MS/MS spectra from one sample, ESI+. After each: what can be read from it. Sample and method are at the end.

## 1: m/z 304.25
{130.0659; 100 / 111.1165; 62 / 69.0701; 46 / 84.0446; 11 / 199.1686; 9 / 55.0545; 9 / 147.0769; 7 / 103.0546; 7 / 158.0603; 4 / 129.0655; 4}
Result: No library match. Formula: undetermined. Small ions: 111.1165 C8H15+, 103.0546 C8H7+, 84.0446 C4H6NO+, 69.0701 C5H9+, 55.0545 C4H7+. It comes off at 8.0 min.

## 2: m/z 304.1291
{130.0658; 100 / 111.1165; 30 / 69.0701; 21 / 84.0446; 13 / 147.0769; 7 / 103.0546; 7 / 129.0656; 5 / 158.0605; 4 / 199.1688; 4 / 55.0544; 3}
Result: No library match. Formula: undetermined. Small ions: 147.0769 C5H11N2O3+, 111.1165 C8H15+, 103.0546 C8H7+, 84.0446 C4H6NO+, 69.0701 C5H9+. It comes off at 8.0 min.

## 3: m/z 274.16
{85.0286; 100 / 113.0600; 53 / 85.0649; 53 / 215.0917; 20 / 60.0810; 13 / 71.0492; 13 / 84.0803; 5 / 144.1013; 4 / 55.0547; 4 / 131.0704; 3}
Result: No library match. Formula: undetermined. Small ions: 113.0600 C6H9O2+, 85.0649 C5H9O+, 85.0286 C4H5O2+, 71.0492 C4H7O+, 60.0810 C3H10N+. Commonly read as 85.0286 (the acylcarnitine marker), though other structures fit. It comes off at 8.0 min.

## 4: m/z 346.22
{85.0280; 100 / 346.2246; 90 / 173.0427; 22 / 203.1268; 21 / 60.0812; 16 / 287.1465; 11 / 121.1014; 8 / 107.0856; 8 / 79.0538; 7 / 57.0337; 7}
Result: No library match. Formula: undetermined. Small ions: 121.1014 C9H13+, 107.0856 C8H11+, 85.0280 C4H5O2+, 79.0538 C6H7+, 60.0812 C3H10N+, 57.0337 C3H5O+. Commonly read as 85.0280 (the acylcarnitine marker), though other structures fit. It comes off at 8.1 min.

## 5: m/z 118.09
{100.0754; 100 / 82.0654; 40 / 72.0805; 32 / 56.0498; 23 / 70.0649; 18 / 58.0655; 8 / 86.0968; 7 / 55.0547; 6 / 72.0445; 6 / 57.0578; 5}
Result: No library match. Formula: undetermined. It comes off at 8.0 min.

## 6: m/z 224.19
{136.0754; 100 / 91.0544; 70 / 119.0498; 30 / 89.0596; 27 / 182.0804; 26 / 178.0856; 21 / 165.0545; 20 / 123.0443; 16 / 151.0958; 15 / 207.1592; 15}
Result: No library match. Formula: undetermined. It comes off at 8.0 min.

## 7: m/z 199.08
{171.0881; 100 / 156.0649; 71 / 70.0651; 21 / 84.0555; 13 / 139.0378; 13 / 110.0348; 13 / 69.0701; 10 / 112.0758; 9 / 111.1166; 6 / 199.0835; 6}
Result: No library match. Formula: undetermined. Small ions: 111.1166 C8H15+, 84.0555 C3H6N3+, 69.0701 C5H9+. It comes off at 8.0 min.

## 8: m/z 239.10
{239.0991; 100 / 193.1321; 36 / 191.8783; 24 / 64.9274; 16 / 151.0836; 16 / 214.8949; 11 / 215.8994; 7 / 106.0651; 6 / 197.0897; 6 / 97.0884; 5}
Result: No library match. Formula: undetermined. It comes off at 8.1 min.

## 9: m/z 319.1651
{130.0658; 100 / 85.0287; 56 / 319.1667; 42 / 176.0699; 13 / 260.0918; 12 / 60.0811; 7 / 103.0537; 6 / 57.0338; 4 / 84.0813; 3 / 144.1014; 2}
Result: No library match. Formula: undetermined. Small ions: 85.0287 C4H5O2+, 60.0811 C3H10N+. Commonly read as 85.0287 (the acylcarnitine marker), though other structures fit. It comes off at 7.9 min.

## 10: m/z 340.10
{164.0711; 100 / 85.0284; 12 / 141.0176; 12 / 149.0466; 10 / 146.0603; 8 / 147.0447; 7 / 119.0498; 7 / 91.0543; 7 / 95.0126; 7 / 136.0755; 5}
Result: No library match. Formula: undetermined. Small ions: 136.0755 C8H10NO+, 95.0126 C5H3O2+, 91.0543 C7H7+, 85.0284 C4H5O2+. It comes off at 8.0 min.

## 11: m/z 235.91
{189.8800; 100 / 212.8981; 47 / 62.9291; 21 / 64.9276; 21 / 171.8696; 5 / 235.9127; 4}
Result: Reads as inorganic or metal-containing ion. Estimated probability 0.80. It comes off at 7.9 min.

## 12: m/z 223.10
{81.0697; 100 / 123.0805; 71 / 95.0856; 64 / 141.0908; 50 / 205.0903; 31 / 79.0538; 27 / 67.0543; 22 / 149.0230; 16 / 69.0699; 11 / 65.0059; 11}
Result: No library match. Formula: undetermined. Small ions: 95.0856 C7H11+, 81.0697 C6H9+, 79.0538 C6H7+, 69.0699 C5H9+, 67.0543 C5H7+. It comes off at 8.0 min.

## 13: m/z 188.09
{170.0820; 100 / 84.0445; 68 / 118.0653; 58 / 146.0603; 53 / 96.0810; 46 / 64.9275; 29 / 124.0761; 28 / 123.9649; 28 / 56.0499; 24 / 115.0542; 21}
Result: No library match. Formula: undetermined. Small ions: 96.0810 C6H10N+, 84.0445 C4H6NO+. Commonly read as 84.0445 (glutamate or glutamine fragment), though other structures fit. It comes off at 7.9 min.

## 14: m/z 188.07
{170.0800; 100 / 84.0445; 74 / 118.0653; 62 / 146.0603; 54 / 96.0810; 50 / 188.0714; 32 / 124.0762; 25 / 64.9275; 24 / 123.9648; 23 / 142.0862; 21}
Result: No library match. Formula: undetermined. Small ions: 118.0653 C8H8N+, 96.0810 C6H10N+, 84.0445 C4H6NO+. Commonly read as 84.0445 (glutamate or glutamine fragment), though other structures fit. It comes off at 8.0 min.

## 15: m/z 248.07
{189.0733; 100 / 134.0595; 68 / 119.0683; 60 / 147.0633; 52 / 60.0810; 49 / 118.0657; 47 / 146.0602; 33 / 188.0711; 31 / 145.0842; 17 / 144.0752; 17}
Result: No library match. Formula: undetermined. Small ions: 118.0657 C8H8N+, 60.0810 C3H10N+. It comes off at 8.0 min.

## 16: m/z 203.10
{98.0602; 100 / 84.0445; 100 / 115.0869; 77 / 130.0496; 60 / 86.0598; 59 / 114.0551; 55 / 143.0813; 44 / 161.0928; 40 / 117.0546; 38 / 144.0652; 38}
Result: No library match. Formula: undetermined. It comes off at 8.0 min.

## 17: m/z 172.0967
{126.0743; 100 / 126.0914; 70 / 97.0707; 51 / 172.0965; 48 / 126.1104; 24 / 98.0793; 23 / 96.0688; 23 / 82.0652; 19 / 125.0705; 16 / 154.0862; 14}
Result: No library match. Formula: undetermined. Small ions: 154.0862 C8H12NO2+, 126.0914 C7H12NO+, 125.0705 C6H9N2O+, 82.0652 C5H8N+. It comes off at 8.1 min.

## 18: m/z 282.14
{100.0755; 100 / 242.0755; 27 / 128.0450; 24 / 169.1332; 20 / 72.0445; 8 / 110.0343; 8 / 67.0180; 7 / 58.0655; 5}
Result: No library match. Formula: undetermined. Small ions: 72.0445 C3H6NO+, 67.0180 C4H3O+, 58.0655 C3H8N+. It comes off at 8.0 min.

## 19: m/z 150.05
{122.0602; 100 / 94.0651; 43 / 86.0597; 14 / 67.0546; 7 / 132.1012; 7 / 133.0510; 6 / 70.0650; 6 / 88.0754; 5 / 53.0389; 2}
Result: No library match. Formula: undetermined. It comes off at 8.1 min.

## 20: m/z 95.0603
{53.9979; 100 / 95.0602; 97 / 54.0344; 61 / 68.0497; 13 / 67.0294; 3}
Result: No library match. Formula: undetermined. Small ions: 68.0497 C4H6N+. It comes off at 8.1 min.

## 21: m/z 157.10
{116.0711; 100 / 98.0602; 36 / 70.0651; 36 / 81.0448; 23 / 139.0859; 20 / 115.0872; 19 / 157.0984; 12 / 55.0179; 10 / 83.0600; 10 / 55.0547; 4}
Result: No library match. Formula: undetermined. It comes off at 8.1 min.

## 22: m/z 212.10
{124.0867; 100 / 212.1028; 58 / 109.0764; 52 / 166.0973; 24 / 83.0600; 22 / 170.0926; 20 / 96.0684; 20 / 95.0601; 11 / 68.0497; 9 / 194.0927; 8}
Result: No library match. Formula: undetermined. Small ions: 170.0926 C7H12N3O2+, 83.0600 C4H7N2+, 68.0497 C4H6N+. It comes off at 8.1 min.

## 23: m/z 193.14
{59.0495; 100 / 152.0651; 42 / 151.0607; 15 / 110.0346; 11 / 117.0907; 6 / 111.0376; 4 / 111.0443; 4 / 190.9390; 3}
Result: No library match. Formula: undetermined. Small ions: 117.0907 C6H13O2+. It comes off at 7.9 min.

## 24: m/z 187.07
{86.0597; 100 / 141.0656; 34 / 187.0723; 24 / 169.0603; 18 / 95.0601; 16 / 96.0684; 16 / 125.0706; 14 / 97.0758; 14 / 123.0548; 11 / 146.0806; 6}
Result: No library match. Formula: undetermined. Small ions: 141.0656 C6H9N2O2+, 125.0706 C6H9N2O+, 97.0758 C5H9N2+, 95.0601 C5H7N2+, 86.0597 C4H8NO+. It comes off at 8.1 min.

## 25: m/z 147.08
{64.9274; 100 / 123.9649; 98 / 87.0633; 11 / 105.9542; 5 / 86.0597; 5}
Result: Reads as inorganic or metal-containing ion. Estimated probability 0.80. It comes off at 8.1 min.

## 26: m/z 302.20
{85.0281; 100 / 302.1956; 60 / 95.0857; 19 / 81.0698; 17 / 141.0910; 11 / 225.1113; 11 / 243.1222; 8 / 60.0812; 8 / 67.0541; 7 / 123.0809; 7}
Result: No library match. Formula: undetermined. Small ions: 123.0809 C8H11O+, 95.0857 C7H11+, 85.0281 C4H5O2+, 81.0698 C6H9+, 67.0541 C5H7+, 60.0812 C3H10N+. Commonly read as 85.0281 (the acylcarnitine marker), though other structures fit. It comes off at 7.9 min.

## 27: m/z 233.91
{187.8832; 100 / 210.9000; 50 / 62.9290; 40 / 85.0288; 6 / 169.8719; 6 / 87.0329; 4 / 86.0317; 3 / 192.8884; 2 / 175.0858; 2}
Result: Reads as inorganic or metal-containing ion. Estimated probability 0.80. It comes off at 7.9 min.

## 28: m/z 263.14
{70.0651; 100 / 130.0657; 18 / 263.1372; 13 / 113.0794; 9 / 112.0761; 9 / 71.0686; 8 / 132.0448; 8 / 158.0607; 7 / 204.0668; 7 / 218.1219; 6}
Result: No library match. Formula: undetermined. Small ions: 112.0761 C6H10NO+, 70.0651 C4H8N+. Commonly read as 70.0651 (proline immonium), though other structures fit. It comes off at 7.9 min.

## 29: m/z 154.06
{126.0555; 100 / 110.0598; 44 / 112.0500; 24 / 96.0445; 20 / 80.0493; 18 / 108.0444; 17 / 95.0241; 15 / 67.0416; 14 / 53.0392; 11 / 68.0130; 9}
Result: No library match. Formula: undetermined. Small ions: 110.0598 C6H8NO+, 108.0444 C6H6NO+, 96.0445 C5H6NO+, 95.0241 C4H3N2O+, 80.0493 C5H6N+, 68.0130 C3H2NO+. It comes off at 8.0 min.

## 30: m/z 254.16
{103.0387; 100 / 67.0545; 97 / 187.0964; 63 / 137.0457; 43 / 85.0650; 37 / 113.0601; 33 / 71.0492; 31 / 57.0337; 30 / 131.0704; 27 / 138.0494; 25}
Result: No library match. Formula: undetermined. Small ions: 137.0457 C5H5N4O+. It comes off at 8.0 min.

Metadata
Sample origin: Homo sapiens
Instrument: Q Exactive
Study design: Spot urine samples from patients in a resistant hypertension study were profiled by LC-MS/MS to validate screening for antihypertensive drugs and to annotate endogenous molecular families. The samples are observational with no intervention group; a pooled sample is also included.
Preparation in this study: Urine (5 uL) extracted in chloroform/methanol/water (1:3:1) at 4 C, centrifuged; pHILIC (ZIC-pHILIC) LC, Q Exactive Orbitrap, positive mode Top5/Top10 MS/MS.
Sample: smoking: NonSmoker; method: pHILIC, Q Exactive, positive mode MS/MS; material: urine; clinical group: resistant hypertension patients; extract: chloroform/methanol/water (1:3:1)
Dataset: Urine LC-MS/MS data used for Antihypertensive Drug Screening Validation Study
